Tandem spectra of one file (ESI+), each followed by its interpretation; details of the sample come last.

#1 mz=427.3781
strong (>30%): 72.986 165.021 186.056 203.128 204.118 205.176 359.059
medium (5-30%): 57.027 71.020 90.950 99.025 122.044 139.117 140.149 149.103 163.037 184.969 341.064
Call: Ion formula probably C26H51O4+. Some main peaks are unassigned, so the spectrum may be mixed. It comes off at 43.5 min.

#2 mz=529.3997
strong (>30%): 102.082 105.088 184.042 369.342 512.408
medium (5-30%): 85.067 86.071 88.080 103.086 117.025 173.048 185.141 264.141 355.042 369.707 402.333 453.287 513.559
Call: No annotation. It comes off at 43.5 min.

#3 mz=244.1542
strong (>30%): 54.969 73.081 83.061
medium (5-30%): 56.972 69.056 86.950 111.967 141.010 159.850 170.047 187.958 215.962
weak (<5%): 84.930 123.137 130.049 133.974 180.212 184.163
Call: Ion formula probably C12H22NO4+. Some main peaks are unassigned, so the spectrum may be mixed. It comes off at 43.5 min.

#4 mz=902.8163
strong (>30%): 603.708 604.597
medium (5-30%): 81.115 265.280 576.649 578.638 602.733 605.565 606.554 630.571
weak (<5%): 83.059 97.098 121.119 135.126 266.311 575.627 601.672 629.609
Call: Ion formula probably C57H108NO6+. It comes off at 43.5 min.

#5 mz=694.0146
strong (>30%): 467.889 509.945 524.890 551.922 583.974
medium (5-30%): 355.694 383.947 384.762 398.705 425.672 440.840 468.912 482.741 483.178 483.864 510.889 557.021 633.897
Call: Reads as inorganic or metal-containing ion. It comes off at 43.5 min.

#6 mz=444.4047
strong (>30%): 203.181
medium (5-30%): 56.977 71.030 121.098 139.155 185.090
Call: The ion is C26H54NO4+. A better scan would help confirm this. It comes off at 43.5 min.

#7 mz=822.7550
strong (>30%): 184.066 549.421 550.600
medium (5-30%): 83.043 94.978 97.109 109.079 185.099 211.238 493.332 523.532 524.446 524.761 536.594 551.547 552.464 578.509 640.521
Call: Ion formula probably C51H100NO6+. Some main peaks are unassigned, so the spectrum may be mixed. It comes off at 43.5 min.

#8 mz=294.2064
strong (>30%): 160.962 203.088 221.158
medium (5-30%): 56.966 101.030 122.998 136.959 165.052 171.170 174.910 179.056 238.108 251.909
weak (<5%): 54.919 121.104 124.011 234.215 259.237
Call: Ion formula probably C17H28NO3+. Some main peaks are unassigned, so the spectrum may be mixed. It comes off at 43.5 min.

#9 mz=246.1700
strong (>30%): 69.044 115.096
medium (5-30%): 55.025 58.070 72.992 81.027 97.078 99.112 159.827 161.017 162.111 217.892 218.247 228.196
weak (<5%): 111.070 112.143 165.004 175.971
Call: Ion formula probably C12H24NO4+. It comes off at 43.5 min.

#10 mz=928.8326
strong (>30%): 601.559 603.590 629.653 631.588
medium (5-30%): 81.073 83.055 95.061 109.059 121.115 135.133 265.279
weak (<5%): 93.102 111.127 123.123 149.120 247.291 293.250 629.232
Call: Ion formula probably C59H110NO6+. It comes off at 43.5 min.

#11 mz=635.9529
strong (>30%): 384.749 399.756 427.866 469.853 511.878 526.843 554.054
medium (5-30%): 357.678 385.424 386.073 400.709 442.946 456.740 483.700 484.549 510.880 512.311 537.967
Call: Reads as inorganic or metal-containing ion. It comes off at 43.4 min.

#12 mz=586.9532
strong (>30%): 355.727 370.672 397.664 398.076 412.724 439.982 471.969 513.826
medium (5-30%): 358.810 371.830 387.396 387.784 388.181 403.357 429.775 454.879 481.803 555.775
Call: Reads as inorganic or metal-containing ion. It comes off at 43.5 min.

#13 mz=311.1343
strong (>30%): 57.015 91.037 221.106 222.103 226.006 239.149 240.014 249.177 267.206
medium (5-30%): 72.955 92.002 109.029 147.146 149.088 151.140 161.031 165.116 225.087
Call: Reads as siloxane background ion. A better scan would help confirm this. It comes off at 43.5 min.

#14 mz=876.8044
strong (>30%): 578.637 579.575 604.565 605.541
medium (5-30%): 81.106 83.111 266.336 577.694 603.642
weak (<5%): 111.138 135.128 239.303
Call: Ion formula probably C55H106NO6+. A better scan would help confirm this. It comes off at 43.5 min.

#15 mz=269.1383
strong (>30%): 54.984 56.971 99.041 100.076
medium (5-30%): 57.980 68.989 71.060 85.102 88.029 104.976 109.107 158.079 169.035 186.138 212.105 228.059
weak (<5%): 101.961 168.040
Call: No annotation. It comes off at 43.5 min.

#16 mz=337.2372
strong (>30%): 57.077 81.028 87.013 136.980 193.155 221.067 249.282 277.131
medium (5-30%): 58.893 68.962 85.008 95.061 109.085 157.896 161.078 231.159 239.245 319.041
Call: Ion formula probably C20H33O4+. Some main peaks are unassigned, so the spectrum may be mixed. It comes off at 43.5 min.

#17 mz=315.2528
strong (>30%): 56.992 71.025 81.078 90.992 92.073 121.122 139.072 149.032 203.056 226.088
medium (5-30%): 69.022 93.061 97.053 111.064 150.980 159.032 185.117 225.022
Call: Ion formula probably C18H35O4+. Some main peaks are unassigned, so the spectrum may be mixed. It comes off at 43.5 min.

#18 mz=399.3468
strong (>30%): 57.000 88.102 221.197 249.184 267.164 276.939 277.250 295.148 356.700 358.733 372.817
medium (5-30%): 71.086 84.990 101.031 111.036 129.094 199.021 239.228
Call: Ion formula probably C24H47O4+. Some main peaks are unassigned, so the spectrum may be mixed. It comes off at 43.5 min.

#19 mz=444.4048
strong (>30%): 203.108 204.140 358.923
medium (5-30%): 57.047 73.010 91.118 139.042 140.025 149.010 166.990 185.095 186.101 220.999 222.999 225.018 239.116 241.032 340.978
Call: Ion formula probably C26H54NO4+. It comes off at 43.5 min.

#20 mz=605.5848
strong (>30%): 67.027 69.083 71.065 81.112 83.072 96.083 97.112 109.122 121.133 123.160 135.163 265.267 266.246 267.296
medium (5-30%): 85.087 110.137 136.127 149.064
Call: No annotation. It comes off at 43.5 min.

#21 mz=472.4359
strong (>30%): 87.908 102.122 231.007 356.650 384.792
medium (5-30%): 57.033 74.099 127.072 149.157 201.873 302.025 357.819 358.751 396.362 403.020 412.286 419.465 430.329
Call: Ion formula probably C28H58NO4+. Some main peaks are unassigned, so the spectrum may be mixed. It comes off at 43.5 min.

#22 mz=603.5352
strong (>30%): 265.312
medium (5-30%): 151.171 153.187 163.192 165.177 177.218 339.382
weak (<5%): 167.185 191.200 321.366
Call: The ion is C39H71O4+. A better scan would help confirm this. It comes off at 43.5 min.

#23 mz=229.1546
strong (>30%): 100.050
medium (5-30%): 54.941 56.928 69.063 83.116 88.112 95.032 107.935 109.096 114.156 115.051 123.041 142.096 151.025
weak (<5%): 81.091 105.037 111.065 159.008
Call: Ion formula probably C11H21N2O3+. A better scan would help confirm this. Some main peaks are unassigned, so the spectrum may be mixed. It comes off at 43.5 min.

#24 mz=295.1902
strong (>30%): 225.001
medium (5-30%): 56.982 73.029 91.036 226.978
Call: Reads as siloxane background ion. A better scan would help confirm this. It comes off at 43.5 min.

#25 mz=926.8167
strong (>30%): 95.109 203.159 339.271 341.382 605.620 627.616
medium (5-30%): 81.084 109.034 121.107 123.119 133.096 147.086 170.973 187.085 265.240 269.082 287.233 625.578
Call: The ion is C59H108NO6+. It comes off at 43.5 min.

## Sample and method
Organism: Homo sapiens
MS platform: Orbitrap Eclipse
Preparation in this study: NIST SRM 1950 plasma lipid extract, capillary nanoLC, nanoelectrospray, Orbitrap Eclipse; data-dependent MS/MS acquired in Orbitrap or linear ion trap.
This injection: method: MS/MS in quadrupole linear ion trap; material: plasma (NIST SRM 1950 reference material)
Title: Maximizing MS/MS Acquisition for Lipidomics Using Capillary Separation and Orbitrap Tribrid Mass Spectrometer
